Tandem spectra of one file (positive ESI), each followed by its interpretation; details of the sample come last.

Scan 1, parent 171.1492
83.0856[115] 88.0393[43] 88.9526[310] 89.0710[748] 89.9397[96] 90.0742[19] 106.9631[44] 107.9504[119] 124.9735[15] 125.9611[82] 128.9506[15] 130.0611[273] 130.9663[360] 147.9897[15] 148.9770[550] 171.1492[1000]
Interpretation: Main product ions: 89.0710 C3H9N2O+, 83.0856 C6H11+. Likely formula C9H18N2O ([M+H]+, ion C9H19N2O+). tR 1.6 min.

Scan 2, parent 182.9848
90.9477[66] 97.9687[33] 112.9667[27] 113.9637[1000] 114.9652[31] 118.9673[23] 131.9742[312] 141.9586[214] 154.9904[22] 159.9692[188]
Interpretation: Reads as inorganic or metal-containing ion. tR 1.5 min.

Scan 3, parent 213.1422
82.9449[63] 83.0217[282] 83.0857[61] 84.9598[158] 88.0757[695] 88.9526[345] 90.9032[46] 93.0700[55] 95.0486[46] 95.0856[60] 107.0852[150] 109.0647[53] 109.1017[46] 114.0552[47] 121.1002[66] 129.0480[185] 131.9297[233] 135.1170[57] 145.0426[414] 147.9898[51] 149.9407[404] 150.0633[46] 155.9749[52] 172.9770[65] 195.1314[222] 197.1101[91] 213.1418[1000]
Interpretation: Losses from the precursor: H2O to 195.1314. tR 1.4 min.

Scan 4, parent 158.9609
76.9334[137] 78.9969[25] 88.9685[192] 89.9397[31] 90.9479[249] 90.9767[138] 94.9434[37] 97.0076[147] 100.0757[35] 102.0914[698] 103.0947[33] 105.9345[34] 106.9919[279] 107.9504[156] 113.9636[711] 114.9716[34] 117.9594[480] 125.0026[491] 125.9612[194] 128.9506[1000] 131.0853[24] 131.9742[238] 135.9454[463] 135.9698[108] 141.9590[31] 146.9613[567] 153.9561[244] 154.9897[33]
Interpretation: Reads as inorganic or metal-containing ion. tR 1.5 min.

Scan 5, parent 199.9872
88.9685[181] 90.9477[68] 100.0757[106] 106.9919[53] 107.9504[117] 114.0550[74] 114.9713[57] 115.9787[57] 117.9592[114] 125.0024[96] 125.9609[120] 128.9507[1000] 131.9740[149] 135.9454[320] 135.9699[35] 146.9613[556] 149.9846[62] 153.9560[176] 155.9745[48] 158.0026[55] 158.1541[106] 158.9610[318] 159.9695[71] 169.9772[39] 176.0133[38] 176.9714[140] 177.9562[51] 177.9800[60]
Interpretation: Reads as inorganic or metal-containing ion. tR 1.6 min.

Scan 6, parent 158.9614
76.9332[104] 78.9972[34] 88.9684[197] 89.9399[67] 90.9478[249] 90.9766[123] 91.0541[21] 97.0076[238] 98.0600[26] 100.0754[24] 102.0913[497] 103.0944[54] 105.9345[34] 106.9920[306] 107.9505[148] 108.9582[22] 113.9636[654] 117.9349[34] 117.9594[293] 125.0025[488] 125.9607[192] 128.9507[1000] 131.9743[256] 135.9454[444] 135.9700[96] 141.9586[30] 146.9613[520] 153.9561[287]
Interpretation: Reads as inorganic or metal-containing ion. tR 1.4 min.

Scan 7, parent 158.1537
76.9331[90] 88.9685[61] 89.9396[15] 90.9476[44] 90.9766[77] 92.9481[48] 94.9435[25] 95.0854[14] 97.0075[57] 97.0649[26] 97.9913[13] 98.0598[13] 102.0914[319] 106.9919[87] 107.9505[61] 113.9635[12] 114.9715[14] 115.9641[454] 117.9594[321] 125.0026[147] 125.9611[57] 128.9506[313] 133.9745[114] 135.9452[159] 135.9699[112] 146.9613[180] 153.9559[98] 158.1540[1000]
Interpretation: Losses from the precursor: C4H8 to 102.0914. Ion formula C9H20NO+; adduct and structure open. A better scan would help confirm this. Much of the strong signal is not assigned to this ion. tR 1.6 min.

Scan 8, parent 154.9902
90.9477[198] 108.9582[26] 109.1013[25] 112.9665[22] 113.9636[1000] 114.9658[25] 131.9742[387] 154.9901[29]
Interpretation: Reads as inorganic or metal-containing ion. tR 1.4 min.

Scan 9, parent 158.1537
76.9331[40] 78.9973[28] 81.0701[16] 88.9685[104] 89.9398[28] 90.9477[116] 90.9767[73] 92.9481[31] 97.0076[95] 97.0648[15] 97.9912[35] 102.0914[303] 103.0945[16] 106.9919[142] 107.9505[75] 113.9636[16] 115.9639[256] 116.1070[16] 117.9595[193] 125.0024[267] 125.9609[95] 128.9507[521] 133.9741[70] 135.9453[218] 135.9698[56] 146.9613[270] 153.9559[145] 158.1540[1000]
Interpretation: Losses from the precursor: C4H8 to 102.0914. Best ion formula, uncertain: C9H20NO+. Much of the strong signal is not assigned to this ion. tR 1.5 min.

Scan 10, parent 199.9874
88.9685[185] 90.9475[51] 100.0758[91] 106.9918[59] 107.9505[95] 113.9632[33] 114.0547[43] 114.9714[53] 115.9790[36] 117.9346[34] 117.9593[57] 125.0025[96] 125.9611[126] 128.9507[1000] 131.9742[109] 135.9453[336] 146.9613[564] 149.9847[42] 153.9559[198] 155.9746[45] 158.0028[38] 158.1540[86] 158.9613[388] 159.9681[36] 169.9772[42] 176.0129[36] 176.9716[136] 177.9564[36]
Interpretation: Reads as inorganic or metal-containing ion. tR 1.4 min.

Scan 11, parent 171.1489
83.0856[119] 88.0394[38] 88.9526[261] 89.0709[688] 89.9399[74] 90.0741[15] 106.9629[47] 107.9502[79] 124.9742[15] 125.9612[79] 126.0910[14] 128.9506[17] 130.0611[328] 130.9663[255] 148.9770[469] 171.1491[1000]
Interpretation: Main product ions: 89.0709 C3H9N2O+, 83.0856 C6H11+. Likely formula C9H18N2O ([M+H]+, ion C9H19N2O+). tR 1.7 min.

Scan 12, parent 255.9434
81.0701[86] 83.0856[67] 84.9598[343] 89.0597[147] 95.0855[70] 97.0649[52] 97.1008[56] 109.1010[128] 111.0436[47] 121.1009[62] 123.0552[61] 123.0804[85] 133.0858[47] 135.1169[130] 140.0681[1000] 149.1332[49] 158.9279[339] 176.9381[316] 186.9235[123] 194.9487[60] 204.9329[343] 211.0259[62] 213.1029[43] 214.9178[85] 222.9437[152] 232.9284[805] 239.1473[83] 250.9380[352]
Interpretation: Reads as inorganic or metal-containing ion. tR 1.5 min.

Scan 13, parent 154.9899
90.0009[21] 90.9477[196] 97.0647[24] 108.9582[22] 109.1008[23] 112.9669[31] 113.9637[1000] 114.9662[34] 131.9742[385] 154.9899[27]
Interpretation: Likely iron adduct ion: FeC4H7N2O+. tR 1.5 min.

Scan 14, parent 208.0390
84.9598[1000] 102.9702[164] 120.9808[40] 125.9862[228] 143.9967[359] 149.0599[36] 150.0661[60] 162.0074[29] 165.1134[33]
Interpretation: Likely calcium adduct ion: CaC7H10N3O2+. tR 1.5 min.

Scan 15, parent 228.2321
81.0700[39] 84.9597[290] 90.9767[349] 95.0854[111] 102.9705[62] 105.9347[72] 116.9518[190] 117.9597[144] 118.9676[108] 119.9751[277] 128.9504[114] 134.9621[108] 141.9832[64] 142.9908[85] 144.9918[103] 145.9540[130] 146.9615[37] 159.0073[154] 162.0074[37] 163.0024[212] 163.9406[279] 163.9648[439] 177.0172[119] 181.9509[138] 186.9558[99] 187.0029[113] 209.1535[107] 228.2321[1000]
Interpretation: Best ion formula, uncertain: C14H30NO+. A better scan would help confirm this. Much of the strong signal is not assigned to this ion. tR 1.7 min.

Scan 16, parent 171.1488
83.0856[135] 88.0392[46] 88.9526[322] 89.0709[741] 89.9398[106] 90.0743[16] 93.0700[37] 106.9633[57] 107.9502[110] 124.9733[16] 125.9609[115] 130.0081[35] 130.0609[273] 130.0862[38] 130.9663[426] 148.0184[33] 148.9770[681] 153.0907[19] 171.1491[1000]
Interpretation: Peaks explained: 93.0700 C7H9+, 89.0709 C3H9N2O+, 83.0856 C6H11+. Likely formula C9H18N2O ([M+H]+, ion C9H19N2O+). Much of the strong signal is not assigned to this ion. tR 1.5 min.

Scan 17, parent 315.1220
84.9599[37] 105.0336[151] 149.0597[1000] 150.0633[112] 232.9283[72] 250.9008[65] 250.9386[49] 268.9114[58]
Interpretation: Likely Diethylene glycol dibenzoate, O=C(OCCOCCOC(=O)c1ccccc1)c1ccccc1 (C18H18O5, [M+H]+). Class: Benzene and substituted derivatives. A better scan would help confirm this. tR 1.6 min.
Chance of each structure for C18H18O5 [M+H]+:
  Diethylene glycol dibenzoate, O=C(OCCOCCOC(=O)c1ccccc1)c1ccccc1 81%
  none of these 19%

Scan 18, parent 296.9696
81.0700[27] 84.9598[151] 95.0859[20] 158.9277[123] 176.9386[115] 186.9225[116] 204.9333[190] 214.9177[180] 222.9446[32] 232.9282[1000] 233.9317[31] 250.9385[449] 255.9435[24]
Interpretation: Reads as inorganic or metal-containing ion. tR 1.4 min.

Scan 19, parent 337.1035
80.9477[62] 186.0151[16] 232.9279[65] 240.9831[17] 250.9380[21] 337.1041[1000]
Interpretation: Ion formula C18H18NaO5+; adduct and structure open. Another ion of the same compound would help confirm this. tR 1.5 min.

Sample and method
Acquired on: Q Exactive
This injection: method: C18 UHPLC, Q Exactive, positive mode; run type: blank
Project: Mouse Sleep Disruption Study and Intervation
